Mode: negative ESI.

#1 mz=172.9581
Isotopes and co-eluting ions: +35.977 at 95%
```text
- 76.9703:28 (CHO2S- loss of CH4O3S)
- 142.0293:4
- 154.9476:100 (C2H3O4S2- loss of H2O)
- 172.9581:8 (C2H5O5S2- precursor)
```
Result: Best ion formula, uncertain: C2H5O5S2-. A better scan would help confirm this. Confidence 0.87. tR 1114 s. Collision energy 77.

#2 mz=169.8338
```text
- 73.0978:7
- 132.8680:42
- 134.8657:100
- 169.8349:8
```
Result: Reads as inorganic or metal-containing ion. A better scan would help confirm this. Confidence 0.78. tR 1115 s. Collision energy 77.

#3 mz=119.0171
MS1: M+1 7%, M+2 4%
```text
- 59.9672:6
- 60.9752:11 (CHOS- loss of C3H6O)
- 76.9701:47 (CHO2S- loss of C3H6)
- 101.0065:7 (C4H5OS- loss of H2O)
- 101.9244:4
- 119.0172:100 (C4H7O2S- precursor)
```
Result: Best ion formula, uncertain: C4H7O2S-. Likely class: Sulfonyls. Confidence 0.51. tR 1111 s. Collision energy 77.

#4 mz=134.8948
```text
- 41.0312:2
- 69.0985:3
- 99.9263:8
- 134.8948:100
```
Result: Reads as inorganic or metal-containing ion. A better scan would help confirm this. Confidence 0.78. tR 1114 s. Collision energy 77.

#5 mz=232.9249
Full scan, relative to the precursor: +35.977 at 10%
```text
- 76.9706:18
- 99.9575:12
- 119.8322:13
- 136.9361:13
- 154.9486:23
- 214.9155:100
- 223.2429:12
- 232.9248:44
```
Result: Reads as inorganic or metal-containing ion. Confidence 0.80. tR 1112 s. Collision energy 77.

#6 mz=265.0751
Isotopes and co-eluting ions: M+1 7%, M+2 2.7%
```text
- 59.0140:100 (C2H3O2-)
- 59.8963:9
- 85.9868:8
- 96.9605:20 (HO4S- loss of C10H16O2)
```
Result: Best ion formula, uncertain: C10H17O6S-. Confidence 0.71. tR 1114 s. Collision energy 77.

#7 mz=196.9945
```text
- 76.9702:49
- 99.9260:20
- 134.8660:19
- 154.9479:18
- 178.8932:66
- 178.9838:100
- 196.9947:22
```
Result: Reads as inorganic or metal-containing ion. Confidence 0.80. The spectrum may be mixed. tR 1111 s. Collision energy 77.

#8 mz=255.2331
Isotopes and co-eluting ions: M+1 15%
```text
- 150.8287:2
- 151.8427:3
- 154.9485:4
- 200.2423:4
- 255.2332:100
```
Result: Best ion formula, uncertain: C16H31O2-. tR 1114 s. Collision energy 77.

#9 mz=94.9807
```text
- 59.9675:5
- 76.9702:100 (CHO2S- loss of H2O)
- 94.9809:42 (CH3O3S- precursor)
```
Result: Composition CH3O3S-; not identified further. A better scan would help confirm this. Confidence 0.90. tR 1112 s. Collision energy 77.
Possible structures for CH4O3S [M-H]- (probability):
- Methanesulfonic acid, CS(=O)(=O)O (23%)
- C=S(=O)(O)O (3%)
- not listed (74%)

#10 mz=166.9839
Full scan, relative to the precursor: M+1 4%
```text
- 76.9705:27 (CHO2S- loss of C3H6OS)
- 94.9754:28
- 148.9738:100 (C4H5O2S2- loss of H2O)
- 166.9850:69 (C4H7O3S2- precursor)
```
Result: Best ion formula, uncertain: C4H7O3S2-. A better scan would help confirm this. Confidence 0.86. tR 1112 s. Collision energy 77.

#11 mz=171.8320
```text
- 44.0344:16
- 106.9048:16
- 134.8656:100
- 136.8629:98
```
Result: Reads as inorganic or metal-containing ion. Confidence 0.65. tR 1114 s. Collision energy 77.

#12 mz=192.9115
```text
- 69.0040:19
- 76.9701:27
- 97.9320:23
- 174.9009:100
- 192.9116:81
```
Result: Reads as inorganic or metal-containing ion. A better scan would help confirm this. Confidence 0.78. tR 1113 s. Collision energy 77.

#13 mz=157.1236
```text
- 59.0139:100 (C2H3O2- loss of C7H14)
- 66.8856:19
- 80.9327:22
- 157.1240:62 (C9H17O2- precursor)
```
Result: Ion C9H17O2-, likely [M-H]- of C9H18O2; structure open. Confidence 0.83. The spectrum may be mixed. tR 1111 s. Collision energy 77.
Possible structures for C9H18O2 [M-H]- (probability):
- Heptyl acetate, CCCCCCCOC(C)=O (28%)
- not listed (72%)

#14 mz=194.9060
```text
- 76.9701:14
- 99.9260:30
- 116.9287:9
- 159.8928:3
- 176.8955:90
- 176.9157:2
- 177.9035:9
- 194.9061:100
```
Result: Reads as inorganic or metal-containing ion. Confidence 0.80. tR 1113 s. Collision energy 77.

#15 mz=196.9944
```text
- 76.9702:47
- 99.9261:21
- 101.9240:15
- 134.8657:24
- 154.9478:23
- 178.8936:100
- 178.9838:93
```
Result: Reads as inorganic or metal-containing ion. Confidence 0.80. The spectrum may be mixed. tR 1115 s. Collision energy 77.

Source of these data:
Species: Escherichia coli
Acquired on: Thermo Orbitrap Exploris 240
Run details: dose: 4x MIC; strain: clinical isolate; material: bacterial cell pellet; time: 0 h
Title: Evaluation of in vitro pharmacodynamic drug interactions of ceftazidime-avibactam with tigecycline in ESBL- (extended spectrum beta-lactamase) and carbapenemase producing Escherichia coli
